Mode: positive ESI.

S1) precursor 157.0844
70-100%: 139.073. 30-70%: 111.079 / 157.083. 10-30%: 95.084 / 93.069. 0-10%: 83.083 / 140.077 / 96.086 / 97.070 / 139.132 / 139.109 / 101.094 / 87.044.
Precursor loses H2O to 139.073, CH2O2 to 111.079. Low-mass fragments fit 93.069 C7H9+. No confident formula. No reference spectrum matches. Retention time: 238 s.

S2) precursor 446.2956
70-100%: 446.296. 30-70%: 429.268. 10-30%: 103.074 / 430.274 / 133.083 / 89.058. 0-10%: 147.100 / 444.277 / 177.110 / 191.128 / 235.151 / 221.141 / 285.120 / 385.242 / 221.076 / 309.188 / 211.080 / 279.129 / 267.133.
Precursor loses NH3 to 429.268. No confident formula. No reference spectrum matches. Retention time: 235 s.

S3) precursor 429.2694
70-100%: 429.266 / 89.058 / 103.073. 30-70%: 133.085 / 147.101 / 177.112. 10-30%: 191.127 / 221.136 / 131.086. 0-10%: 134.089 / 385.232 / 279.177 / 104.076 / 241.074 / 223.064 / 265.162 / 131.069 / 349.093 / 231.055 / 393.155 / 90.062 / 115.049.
The ion is C19H41O10+. This scan alone may not settle the call. Retention time: 236 s.
Peak assignments: 131.069 C6H11O3+; 133.085 C6H13O3+; 147.101 C7H15O3+; 177.112 C8H17O4+; 191.127 C9H19O4+; 221.136 C10H21O5+; 265.162 C12H25O6+ (loss of C7H16O4); 429.266 C19H41O10+ (precursor)

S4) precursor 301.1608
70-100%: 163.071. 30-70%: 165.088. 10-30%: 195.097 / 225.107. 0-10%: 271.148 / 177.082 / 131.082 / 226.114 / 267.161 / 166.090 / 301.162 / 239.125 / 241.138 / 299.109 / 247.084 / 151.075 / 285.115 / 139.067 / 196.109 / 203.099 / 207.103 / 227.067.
Likely formula C11H20N6O4 ([M+H]+, ion C11H21N6O4+). This scan alone may not settle the call. Retention time: 233 s.
Peak assignments: 165.088 C6H9N6+ (loss of C5H12O4); 195.097 C7H11N6O+ (loss of C4H10O3); 301.162 C11H21N6O4+ (precursor)

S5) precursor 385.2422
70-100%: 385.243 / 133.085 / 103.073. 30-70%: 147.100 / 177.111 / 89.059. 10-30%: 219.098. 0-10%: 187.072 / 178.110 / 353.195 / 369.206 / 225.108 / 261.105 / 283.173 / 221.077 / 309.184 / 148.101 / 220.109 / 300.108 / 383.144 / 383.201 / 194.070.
Low-mass fragments fit 133.085 C6H13O3+, 89.059 C4H9O2+. Commonly read as 133.085 (polyethylene glycol unit), 89.059 (polyethylene glycol unit), though other structures fit. No confident formula. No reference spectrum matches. Retention time: 228 s.

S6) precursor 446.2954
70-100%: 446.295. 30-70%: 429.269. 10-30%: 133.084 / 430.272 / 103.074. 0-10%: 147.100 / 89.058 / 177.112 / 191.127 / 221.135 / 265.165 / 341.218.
Ion formula probably C19H44NO10+. This ion alone may not settle the call. Retention time: 236 s.

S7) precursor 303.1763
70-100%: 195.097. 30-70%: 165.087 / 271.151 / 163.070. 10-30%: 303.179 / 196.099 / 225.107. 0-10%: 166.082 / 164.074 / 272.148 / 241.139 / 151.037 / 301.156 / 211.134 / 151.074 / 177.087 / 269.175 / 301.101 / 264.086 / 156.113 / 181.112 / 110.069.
Ion formula probably C11H23N6O4+. This scan alone may not settle the call. Retention time: 229 s.
Peak assignments: 163.070 C5H11N2O4+ (loss of C6H12N4); 166.082 C4H12N3O4+ (loss of C7H11N3); 225.107 C8H13N6O2+ (loss of C3H10O2); 241.139 C9H17N6O2+ (loss of C2H6O2); 271.151 C10H19N6O3+ (loss of CH4O)

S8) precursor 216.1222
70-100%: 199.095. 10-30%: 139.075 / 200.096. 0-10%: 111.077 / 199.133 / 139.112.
Ion formula probably C10H18NO4+. This scan alone may not settle the call. Retention time: 230 s.
Peak assignments: 139.075 C8H11O2+ (loss of C2H7NO2); 199.095 C10H15O4+ (loss of NH3)

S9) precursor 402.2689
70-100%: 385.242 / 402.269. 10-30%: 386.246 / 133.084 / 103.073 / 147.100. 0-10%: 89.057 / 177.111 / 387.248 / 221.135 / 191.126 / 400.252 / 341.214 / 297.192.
[M+NH4]+ of C17H36O9; best candidate, uncertain: COCCOCCOCCOCCOCCOCCOCCOCCO. Retention time: 227 s.
Peak assignments: 133.084 C6H13O3+; 147.100 C7H15O3+; 177.111 C8H17O4+; 385.242 C17H37O9+ (loss of NH3); 402.269 C17H40NO9+ (precursor)
Possible structures for C17H36O9 [M+NH4]+ (probability): 0.53 COCCOCCOCCOCCOCCOCCOCCOCCO; 0.47 not listed

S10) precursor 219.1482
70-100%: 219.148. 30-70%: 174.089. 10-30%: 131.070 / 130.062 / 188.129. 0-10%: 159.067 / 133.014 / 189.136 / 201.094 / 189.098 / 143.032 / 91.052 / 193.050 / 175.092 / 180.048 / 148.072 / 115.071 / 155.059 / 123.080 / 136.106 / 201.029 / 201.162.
The ion is C13H19N2O+. Retention time: 229 s.

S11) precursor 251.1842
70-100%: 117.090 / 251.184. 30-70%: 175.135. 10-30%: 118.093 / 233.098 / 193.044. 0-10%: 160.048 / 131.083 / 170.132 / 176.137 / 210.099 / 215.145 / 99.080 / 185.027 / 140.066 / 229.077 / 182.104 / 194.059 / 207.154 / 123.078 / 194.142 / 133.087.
Low-mass fragments fit 117.090 C6H13O2+. No confident formula. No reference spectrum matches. Retention time: 230 s.

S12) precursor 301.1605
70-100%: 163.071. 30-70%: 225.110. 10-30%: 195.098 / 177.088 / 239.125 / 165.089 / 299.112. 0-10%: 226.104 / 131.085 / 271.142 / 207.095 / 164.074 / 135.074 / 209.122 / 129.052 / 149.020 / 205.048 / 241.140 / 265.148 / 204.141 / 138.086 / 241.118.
Likely formula C11H20N6O4 ([M+H]+, ion C11H21N6O4+). Retention time: 238 s.
Peak assignments: 177.088 C9H11N3O+•; 195.098 C7H11N6O+ (loss of C4H10O3); 225.110 C10H15N3O3+•; 241.140 C9H17N6O2+ (loss of C2H4O2)
Possible structures (probability): 0.18 COCNc1nc(N(CO)COC)nc(N(CO)COC)n1 as [M+H-H2O]+; 0.07 COCNc1nc(NC(C)=O)nc(N(COC)COC)n1 as [M+H]+; 0.06 COCN(CO)c1nc(NCO)nc(N(COC)COC)n1 as [M+H-H2O]+; 0.04 COCNc1nc(N(C)COC)nc(N(C=O)COC)n1 as [M+H]+; 0.65 not listed

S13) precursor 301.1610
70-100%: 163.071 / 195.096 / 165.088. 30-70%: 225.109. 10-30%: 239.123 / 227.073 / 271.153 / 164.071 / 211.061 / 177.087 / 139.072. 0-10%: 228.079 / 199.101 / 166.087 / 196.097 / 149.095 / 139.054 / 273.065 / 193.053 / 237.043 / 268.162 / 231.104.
Likely formula C11H20N6O4 ([M+H]+, ion C11H21N6O4+). Retention time: 231 s.
Peak assignments: 165.088 C6H9N6+ (loss of C5H12O4); 225.109 C10H15N3O3+•; 239.123 C9H15N6O2+ (loss of C2H6O2)
Possible structures for C11H20N6O4 [M+H]+ (probability): 0.09 COCNc1nc(NC(C)=O)nc(N(COC)COC)n1; 0.03 COCNc1nc(N(C)COC)nc(N(C=O)COC)n1; 0.88 not listed

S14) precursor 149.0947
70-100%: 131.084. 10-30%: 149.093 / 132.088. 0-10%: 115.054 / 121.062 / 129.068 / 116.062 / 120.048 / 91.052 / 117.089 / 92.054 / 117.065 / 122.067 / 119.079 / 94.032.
Likely formula C10H12O ([M+H]+, ion C10H13O+). Retention time: 236 s.
Peak assignments: 115.054 C9H7+ (loss of CH6O); 131.084 C10H11+ (loss of H2O)

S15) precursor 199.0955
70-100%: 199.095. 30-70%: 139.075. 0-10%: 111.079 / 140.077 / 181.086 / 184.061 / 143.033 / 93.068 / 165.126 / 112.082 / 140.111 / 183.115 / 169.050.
Likely formula C10H14O4 ([M+H]+, ion C10H15O4+). Retention time: 229 s.
Peak assignments: 139.075 C8H11O2+ (loss of C2H4O2); 143.033 C6H7O4+ (loss of C4H8); 181.086 C10H13O3+ (loss of H2O); 199.095 C10H15O4+ (precursor)
Possible structures for C10H14O4 [M+H]+ (probability): 0.10 3,4-diacetylhexane-2,5-dione, CC(=O)C(C(C)=O)C(C(C)=O)C(C)=O; 0.06 2,6-dimethylocta-2,4-dienedioic acid, CC(=CC=CC(C)CC(=O)O)C(=O)O; 0.84 not listed

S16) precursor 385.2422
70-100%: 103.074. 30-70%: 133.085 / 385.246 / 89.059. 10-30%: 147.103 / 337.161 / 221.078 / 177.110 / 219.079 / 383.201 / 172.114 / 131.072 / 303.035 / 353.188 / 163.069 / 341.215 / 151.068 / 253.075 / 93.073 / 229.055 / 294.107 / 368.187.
Low-mass fragments fit 133.085 C6H13O3+, 89.059 C4H9O2+. Commonly read as 133.085 (polyethylene glycol unit), 89.059 (polyethylene glycol unit), though other structures fit. Formula candidates: C17H37O9+ 0.13. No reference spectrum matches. Retention time: 229 s.

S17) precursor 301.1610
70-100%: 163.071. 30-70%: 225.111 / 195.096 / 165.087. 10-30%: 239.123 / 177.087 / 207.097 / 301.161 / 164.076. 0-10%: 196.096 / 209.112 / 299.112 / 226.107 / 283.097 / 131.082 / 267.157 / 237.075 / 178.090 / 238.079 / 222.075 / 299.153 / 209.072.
Ion formula probably C11H21N6O4+. Possibly formed in the source. Retention time: 234 s.
Peak assignments: 165.087 C6H9N6+ (loss of C5H12O4); 207.097 C8H11N6O+ (loss of C3H10O3); 209.112 C8H13N6O+ (loss of C3H8O3); 239.123 C9H15N6O2+ (loss of C2H6O2); 301.161 C11H21N6O4+ (precursor)

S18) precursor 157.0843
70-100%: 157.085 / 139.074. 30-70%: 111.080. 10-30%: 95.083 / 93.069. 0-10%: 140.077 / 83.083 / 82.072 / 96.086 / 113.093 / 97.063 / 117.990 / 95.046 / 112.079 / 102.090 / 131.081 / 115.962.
Precursor loses H2O to 139.074, CH2O2 + H2O to 93.069. Low-mass fragments fit 111.080 C7H11O+, 93.069 C7H9+. No confident formula. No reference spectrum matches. Retention time: 237 s.

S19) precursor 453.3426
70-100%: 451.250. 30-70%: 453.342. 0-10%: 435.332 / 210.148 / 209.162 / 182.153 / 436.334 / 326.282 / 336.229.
Ion formula probably C24H45N4O4+. Much of the strong signal is not assigned to this ion. Retention time: 236 s.

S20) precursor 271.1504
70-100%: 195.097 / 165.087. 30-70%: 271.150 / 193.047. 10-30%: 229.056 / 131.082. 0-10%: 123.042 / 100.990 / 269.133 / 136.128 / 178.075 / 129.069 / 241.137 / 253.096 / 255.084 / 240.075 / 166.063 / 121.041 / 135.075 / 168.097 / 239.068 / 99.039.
Ion formula probably C10H19N6O3+. Retention time: 229 s.
Peak assignments: 135.075 C4H11N2O3+ (loss of C6H8N4); 165.087 C6H9N6+ (loss of C4H10O3); 195.097 C7H11N6O+ (loss of C3H8O2); 271.150 C10H19N6O3+ (precursor)
Possible structures for C10H20N6O4 [M+H-H2O]+ (probability): 0.20 COCN(CO)c1nc(N)nc(N(COC)COC)n1; 0.80 not listed

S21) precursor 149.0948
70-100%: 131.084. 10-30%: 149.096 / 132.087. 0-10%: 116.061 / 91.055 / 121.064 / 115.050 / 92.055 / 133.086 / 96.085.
Likely formula C10H12O ([M+H]+, ion C10H13O+). Retention time: 238 s.
Peak assignments: 121.064 C8H9O+ (loss of C2H4); 131.084 C10H11+ (loss of H2O); 149.096 C10H13O+ (precursor)

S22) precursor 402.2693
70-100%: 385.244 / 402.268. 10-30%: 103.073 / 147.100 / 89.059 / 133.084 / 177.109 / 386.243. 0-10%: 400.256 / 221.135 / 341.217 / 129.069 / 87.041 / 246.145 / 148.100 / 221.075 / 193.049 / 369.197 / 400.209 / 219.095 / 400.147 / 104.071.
The ion is C17H40NO9+. This scan alone may not settle the call. Retention time: 229 s.

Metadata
Species named by the depositors: Sediment community
MS platform: maXis
Study design: Standards and controls accompanying a study of the metabolome of Belizean sediment. The runs include pure compound standards, a resin blank and sediment extracts made with different solvents.
Extract: ethyl acetate
Material: sediment extract
Method: maXis
Title: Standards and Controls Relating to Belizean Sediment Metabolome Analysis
Tags: Sediment metabolome
Repository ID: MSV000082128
